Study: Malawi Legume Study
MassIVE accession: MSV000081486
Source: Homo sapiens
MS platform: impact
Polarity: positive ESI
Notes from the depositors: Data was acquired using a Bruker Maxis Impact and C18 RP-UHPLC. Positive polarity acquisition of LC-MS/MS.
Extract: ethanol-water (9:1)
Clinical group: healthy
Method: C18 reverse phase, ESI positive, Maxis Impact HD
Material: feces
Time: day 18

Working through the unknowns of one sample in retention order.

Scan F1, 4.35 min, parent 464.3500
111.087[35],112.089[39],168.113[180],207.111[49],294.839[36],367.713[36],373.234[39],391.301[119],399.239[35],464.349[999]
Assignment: Unknown.

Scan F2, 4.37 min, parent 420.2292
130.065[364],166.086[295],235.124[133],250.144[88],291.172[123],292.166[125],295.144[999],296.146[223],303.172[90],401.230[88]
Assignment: Ion formula probably C25H30N3O3+. This scan alone may not settle the call.
Peak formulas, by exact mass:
- 130.065: C9H8N+
- 166.086: C9H12NO2+
- 235.124: C16H15N2+
- 250.144: C14H20NO3+
- 291.172: C16H23N2O3+
- 292.166: C15H22N3O3+
- 295.144: C18H19N2O2+
- 303.172: C17H23N2O3+

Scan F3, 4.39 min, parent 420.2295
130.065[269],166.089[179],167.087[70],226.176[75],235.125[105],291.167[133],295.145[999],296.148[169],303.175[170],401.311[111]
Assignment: Ion C25H30N3O3+, likely [M+H]+ of C25H29N3O3; structure open. This scan alone may not settle the call.
Peak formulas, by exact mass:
- 130.065: C9H8N+
- 167.087: C13H11+
- 235.125: C16H15N2+
- 295.145: C18H19N2O2+
- 303.175: C22H23O+

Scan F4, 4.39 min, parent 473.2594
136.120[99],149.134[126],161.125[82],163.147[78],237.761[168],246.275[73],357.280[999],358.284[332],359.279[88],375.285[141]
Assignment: Ion C24H41O7S+, likely [M+H]+ of C24H40O7S; structure open.

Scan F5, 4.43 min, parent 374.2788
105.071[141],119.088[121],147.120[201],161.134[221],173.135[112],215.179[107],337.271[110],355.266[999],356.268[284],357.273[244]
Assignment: Small ions: 161.134 C12H17+, 105.071 C8H9+. Tentative formulas, best first: C22H36N3O2+ 0.15.

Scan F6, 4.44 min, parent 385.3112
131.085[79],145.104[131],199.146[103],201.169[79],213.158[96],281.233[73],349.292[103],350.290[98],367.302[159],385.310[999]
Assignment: Composition C26H41O2+; not identified further.

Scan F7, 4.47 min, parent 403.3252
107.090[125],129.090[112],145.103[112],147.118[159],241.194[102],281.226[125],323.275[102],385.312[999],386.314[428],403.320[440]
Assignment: Ion formula probably C26H43O3+.
Peak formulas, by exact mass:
- 147.118: C11H15+
- 241.194: C18H25+
- 323.275: C24H35+ loss of C2H8O3
- 385.312: C26H41O2+ loss of H2O
- 403.320: C26H43O3+ precursor

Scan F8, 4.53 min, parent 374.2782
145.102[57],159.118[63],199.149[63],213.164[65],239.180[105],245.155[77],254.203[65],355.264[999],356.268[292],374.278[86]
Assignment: Tentative formulas, best first: C22H36N3O2+ 0.66. Top candidate: [M+H]+ of C22H35N3O2. Assuming C22H36N3O2+: fragments: 245.155 C16H21O2+, 239.180 C18H23+, 213.164 C16H21+, 199.149 C15H19+, 159.118 C12H15+, 145.102 C11H13+.

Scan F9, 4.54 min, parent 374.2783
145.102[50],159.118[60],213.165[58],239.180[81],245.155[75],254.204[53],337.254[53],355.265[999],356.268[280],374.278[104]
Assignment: Small ions: 159.118 C12H15+. Tentative formulas, best first: C22H36N3O2+ 0.17.

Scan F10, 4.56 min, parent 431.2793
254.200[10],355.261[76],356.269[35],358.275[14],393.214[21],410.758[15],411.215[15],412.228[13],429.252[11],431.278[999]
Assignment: Ion formula probably C24H40NaO5+. This scan alone may not settle the call.
Peak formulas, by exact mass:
- 355.261: C22H36NaO2+ loss of C2H4O3
- 431.278: C24H40NaO5+ precursor

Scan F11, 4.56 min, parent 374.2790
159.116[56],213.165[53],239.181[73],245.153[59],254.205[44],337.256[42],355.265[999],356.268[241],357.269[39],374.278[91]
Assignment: Tentative formulas, best first: C22H36N3O2+ 0.15.

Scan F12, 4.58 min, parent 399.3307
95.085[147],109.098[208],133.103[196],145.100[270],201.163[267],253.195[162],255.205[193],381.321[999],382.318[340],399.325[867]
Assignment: Composition C27H43O2+; not identified further. This scan alone may not settle the call.

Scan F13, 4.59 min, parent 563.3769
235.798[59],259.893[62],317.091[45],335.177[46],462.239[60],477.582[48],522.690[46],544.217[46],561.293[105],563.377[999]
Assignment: Ion formula probably C27H56NaO10+. This ion alone may not settle the call.

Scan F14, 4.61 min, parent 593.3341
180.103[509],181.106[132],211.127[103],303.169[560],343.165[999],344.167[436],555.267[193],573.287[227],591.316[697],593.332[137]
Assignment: [M+H]+ of C33H44N4O6; best candidate, uncertain: Urobilinogen, CCC1=C(C)C(Cc2[nH]c(Cc3[nH]c(CC4NC(=O)C(C)=C4CC)c(C)c3CCC(=O)O)c(CCC(=O)O)c2C)NC1=O. Likely class: Tetrapyrroles and derivatives.
Peak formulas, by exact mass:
- 180.103: C10H14NO2+
- 303.169: C12H23N4O5+
- 593.332: C33H45N4O6+ precursor
Candidates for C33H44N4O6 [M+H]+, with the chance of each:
- 58% Urobilinogen, CCC1=C(C)C(Cc2[nH]c(Cc3[nH]c(CC4NC(=O)C(C)=C4CC)c(C)c3CCC(=O)O)c(CCC(=O)O)c2C)NC1=O
- 5% CCC1=C(C)C(Cc2[nH]c(Cc3[nH]c(CC4NC(=O)C(CC)=C4C)c(C)c3CCC(=O)O)c(CCC(=O)O)c2C)NC1=O
- 37% none of these

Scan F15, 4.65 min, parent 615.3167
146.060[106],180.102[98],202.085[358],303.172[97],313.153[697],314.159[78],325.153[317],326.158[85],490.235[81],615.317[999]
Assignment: [M+Na]+ of C33H44N4O6; best candidate, uncertain: Urobilinogen, CCC1=C(C)C(Cc2[nH]c(Cc3[nH]c(CC4NC(=O)C(C)=C4CC)c(C)c3CCC(=O)O)c(CCC(=O)O)c2C)NC1=O. Likely class: Tetrapyrroles and derivatives.
Peak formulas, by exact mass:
- 146.060: C9H8NO+
- 180.102: C10H14NO2+
- 202.085: C10H13NNaO2+
- 615.317: C33H44N4NaO6+ precursor
Candidates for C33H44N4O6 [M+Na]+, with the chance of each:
- 53% Urobilinogen, CCC1=C(C)C(Cc2[nH]c(Cc3[nH]c(CC4NC(=O)C(C)=C4CC)c(C)c3CCC(=O)O)c(CCC(=O)O)c2C)NC1=O
- 16% CCC1=C(C)C(Cc2[nH]c(Cc3[nH]c(CC4NC(=O)C(CC)=C4C)c(C)c3CCC(=O)O)c(CCC(=O)O)c2C)NC1=O
- 31% none of these

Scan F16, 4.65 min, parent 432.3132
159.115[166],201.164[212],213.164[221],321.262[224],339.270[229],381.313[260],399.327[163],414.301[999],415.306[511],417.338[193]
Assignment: Ion formula probably C26H42NO4+.

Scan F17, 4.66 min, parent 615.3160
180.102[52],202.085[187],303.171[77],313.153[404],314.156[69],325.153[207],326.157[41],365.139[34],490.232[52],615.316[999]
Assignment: [M+Na]+ of C33H44N4O6; best candidate, uncertain: Urobilinogen, CCC1=C(C)C(Cc2[nH]c(Cc3[nH]c(CC4NC(=O)C(C)=C4CC)c(C)c3CCC(=O)O)c(CCC(=O)O)c2C)NC1=O. Likely class: Tetrapyrroles and derivatives.
Peak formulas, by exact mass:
- 202.085: C10H13NNaO2+
- 490.232: C26H33N3NaO5+
- 615.316: C33H44N4NaO6+ precursor
Candidates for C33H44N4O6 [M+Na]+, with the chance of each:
- 67% Urobilinogen, CCC1=C(C)C(Cc2[nH]c(Cc3[nH]c(CC4NC(=O)C(C)=C4CC)c(C)c3CCC(=O)O)c(CCC(=O)O)c2C)NC1=O
- 9% CCC1=C(C)C(Cc2[nH]c(Cc3[nH]c(CC4NC(=O)C(CC)=C4C)c(C)c3CCC(=O)O)c(CCC(=O)O)c2C)NC1=O
- 24% none of these

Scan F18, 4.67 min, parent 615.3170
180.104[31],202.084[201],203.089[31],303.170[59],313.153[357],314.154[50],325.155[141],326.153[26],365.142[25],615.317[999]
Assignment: Likely Urobilinogen, CCC1=C(C)C(Cc2[nH]c(Cc3[nH]c(CC4NC(=O)C(C)=C4CC)c(C)c3CCC(=O)O)c(CCC(=O)O)c2C)NC1=O (C33H44N4O6, [M+Na]+).
Candidates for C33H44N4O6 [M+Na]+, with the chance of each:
- 70% Urobilinogen, CCC1=C(C)C(Cc2[nH]c(Cc3[nH]c(CC4NC(=O)C(C)=C4CC)c(C)c3CCC(=O)O)c(CCC(=O)O)c2C)NC1=O
- 8% CCC1=C(C)C(Cc2[nH]c(Cc3[nH]c(CC4NC(=O)C(CC)=C4C)c(C)c3CCC(=O)O)c(CCC(=O)O)c2C)NC1=O
- 22% none of these

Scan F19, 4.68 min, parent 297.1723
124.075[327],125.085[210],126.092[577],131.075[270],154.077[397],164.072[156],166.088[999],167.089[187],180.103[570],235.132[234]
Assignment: Ion formula probably C16H25O5+. The call may need more than this one scan. Much of the strong signal is not assigned to this ion.

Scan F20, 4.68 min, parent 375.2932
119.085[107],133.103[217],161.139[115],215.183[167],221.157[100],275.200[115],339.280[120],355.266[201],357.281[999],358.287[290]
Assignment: Ion formula probably C24H39O3+. Likely class: Steroids and steroid derivatives.
Peak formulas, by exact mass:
- 119.085: C9H11+
- 275.200: C18H27O2+
- 357.281: C24H37O2+ loss of H2O

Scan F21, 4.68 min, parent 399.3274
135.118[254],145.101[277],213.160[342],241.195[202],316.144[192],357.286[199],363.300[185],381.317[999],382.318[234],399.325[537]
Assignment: Composition C27H43O2+; not identified further.

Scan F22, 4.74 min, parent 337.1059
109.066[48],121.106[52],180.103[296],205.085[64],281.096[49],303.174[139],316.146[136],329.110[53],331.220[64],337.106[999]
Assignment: Composition C18H18NaO5+; not identified further. This ion alone may not settle the call.

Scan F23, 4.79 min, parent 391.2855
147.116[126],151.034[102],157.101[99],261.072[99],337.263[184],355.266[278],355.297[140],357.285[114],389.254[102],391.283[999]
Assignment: Ion formula probably C24H39O4+.

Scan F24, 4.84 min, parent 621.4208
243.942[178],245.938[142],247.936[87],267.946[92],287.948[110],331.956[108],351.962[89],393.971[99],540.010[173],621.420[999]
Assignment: Ion formula probably C30H62NaO11+. This ion alone may not settle the call.

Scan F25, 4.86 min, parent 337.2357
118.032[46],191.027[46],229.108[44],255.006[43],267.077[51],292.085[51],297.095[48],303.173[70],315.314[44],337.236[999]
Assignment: Ion formula probably C20H33O4+. This scan alone may not settle the call.

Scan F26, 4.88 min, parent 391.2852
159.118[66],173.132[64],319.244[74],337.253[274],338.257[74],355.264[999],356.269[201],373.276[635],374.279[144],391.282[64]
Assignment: [M+H]+ of C24H38O4; best candidate, uncertain: 12-Ketolithocholic acid, CC(CCC(=O)O)C1CCC2C3CCC4CC(O)CCC4(C)C3CC(=O)C12C.
Peak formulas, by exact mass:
- 159.118: C12H15+
- 319.244: C24H31+ loss of H8O4
- 337.253: C24H33O+ loss of 3 H2O
- 355.264: C24H35O2+ loss of 2 H2O
- 373.276: C24H37O3+ loss of H2O
- 391.282: C24H39O4+ precursor
Candidates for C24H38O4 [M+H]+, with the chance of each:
- 56% 12-Ketolithocholic acid, CC(CCC(=O)O)C1CCC2C3CCC4CC(O)CCC4(C)C3CC(=O)C12C
- 7% CC(CCC(=O)O)C1CCC2C3CCC4CCCCC4(C)C3C(=O)C(O)C12C
- 4% 3beta-Hydroxy-11-oxo-5beta-cholan-24-oic Acid, CC(CCC(=O)O)C1CCC2C3CCC4CC(O)CCC4(C)C3C(=O)CC12C
- 4% 3a,7k-chenodeoxy-cholic-acid, CC(CCC(=O)O)C1CCC2C3C(=O)CC4CC(O)CCC4(C)C3CCC12C
- 4% 7beta-Hydroxy-12-oxo-5beta-cholan-24-oic Acid, CC(CCC(=O)O)C1CCC2C3C(O)CC4CCCCC4(C)C3CC(=O)C12C
- 25% none of these

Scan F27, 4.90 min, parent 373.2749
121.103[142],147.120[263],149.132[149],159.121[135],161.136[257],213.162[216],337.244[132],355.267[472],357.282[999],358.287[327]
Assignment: Composition C24H37O3+; not identified further. Much of the strong signal is not assigned to this ion.

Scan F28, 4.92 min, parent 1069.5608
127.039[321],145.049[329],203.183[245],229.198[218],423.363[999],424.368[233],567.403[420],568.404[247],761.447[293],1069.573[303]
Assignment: [M+H]+ of C54H84O21; a weak lead is Soyasaponin bg, CC1=C(O)C(=O)CC(OC2CC(C)(C)CC3C4=CCC5C6(C)CCC(OC7OC(C(=O)O)C(O)C(O)C7OC7OC(CO)C(O)C(O)C7OC7OC(C)C(O)C(O)C7O)C(C)(CO)C6CCC5(C)C4(C)CCC23C)O1 or something close to it.
Peak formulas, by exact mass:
- 127.039: C6H7O3+
- 145.049: C6H9O4+
- 229.198: C17H25+
- 423.363: C30H47O+
- 761.447: C42H65O12+
- 1069.573: C54H85O21+ precursor
Candidates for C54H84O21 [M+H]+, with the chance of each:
- 58% Soyasaponin bg, CC1=C(O)C(=O)CC(OC2CC(C)(C)CC3C4=CCC5C6(C)CCC(OC7OC(C(=O)O)C(O)C(O)C7OC7OC(CO)C(O)C(O)C7OC7OC(C)C(O)C(O)C7O)C(C)(CO)C6CCC5(C)C4(C)CCC23C)O1
- 42% none of these

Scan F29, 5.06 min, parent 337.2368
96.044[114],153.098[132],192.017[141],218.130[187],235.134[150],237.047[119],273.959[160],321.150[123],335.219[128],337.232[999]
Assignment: Ion formula probably C20H33O4+. This scan alone may not settle the call.

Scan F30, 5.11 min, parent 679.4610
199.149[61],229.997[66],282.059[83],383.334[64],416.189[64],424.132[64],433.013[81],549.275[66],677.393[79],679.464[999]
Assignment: Ion formula probably C33H68NaO12+. This ion alone may not settle the call.

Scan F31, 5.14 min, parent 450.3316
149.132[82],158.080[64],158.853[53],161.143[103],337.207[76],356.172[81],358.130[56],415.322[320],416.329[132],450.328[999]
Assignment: No annotation.

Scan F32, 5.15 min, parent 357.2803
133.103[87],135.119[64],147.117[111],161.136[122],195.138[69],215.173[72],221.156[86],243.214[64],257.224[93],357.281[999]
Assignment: Composition C24H37O2+; not identified further.

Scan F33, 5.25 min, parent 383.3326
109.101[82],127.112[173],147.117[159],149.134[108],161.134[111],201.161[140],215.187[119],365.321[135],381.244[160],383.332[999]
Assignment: Composition C27H43O+; not identified further.

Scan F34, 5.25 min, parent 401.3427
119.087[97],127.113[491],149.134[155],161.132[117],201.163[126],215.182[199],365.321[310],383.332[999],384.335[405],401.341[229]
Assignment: [M+H]+ of C27H44O2; a weak lead is 24-oxocholesterol (LMST01010133), CC(C)C(=O)CCC(C)C1CCC2C3CC=C4CC(O)CCC4(C)C3CCC12C or something close to it. Likely class: Steroids and steroid derivatives.
Peak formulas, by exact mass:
- 119.087: C9H11+
- 127.113: C8H15O+
- 149.134: C11H17+
- 201.163: C15H21+
- 215.182: C16H23+
- 365.321: C27H41+ loss of 2 H2O
- 383.332: C27H43O+ loss of H2O
- 401.341: C27H45O2+ precursor
Candidates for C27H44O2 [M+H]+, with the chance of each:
- 26% 24-oxocholesterol (LMST01010133), CC(C)C(=O)CCC(C)C1CCC2C3CC=C4CC(O)CCC4(C)C3CCC12C
- 74% none of these
